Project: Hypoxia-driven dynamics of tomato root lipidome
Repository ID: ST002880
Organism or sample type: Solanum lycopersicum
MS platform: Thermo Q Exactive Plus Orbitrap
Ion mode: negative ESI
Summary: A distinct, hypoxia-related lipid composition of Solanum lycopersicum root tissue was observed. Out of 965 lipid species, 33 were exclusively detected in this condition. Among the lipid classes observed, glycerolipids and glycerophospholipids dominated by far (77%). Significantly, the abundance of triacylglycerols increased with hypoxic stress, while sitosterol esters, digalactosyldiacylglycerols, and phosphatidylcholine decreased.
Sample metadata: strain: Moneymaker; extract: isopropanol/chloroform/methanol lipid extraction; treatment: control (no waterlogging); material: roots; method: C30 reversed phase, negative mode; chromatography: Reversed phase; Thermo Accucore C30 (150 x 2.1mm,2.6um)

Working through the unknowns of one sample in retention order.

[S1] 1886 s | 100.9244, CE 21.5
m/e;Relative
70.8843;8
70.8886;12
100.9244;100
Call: Reads as inorganic or metal-containing ion. The spectrum may be mixed.

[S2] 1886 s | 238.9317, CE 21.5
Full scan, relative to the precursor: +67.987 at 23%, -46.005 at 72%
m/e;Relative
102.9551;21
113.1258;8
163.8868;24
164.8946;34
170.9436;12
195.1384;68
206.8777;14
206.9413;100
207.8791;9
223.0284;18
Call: Reads as inorganic or metal-containing ion.

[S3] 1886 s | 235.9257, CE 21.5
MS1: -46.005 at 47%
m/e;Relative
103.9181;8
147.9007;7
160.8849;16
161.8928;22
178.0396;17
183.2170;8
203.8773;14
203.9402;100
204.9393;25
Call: Reads as inorganic or metal-containing ion.

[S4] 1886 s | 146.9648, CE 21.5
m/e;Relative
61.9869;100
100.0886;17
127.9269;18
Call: Reads as inorganic or metal-containing ion. This scan alone may not settle the call. The spectrum may be mixed.

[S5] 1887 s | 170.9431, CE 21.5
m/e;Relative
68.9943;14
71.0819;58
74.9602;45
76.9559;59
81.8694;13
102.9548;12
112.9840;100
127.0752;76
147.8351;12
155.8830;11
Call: Reads as inorganic or metal-containing ion. The spectrum may be mixed.

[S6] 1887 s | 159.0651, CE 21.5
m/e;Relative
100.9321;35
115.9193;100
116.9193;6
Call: Reads as inorganic or metal-containing ion. The spectrum may be mixed.

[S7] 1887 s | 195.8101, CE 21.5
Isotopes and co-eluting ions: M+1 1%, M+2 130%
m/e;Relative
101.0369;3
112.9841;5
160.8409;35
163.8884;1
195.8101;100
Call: Reads as inorganic or metal-containing ion.

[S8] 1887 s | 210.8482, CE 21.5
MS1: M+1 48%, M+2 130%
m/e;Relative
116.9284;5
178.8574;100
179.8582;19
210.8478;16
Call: Reads as inorganic or metal-containing ion.
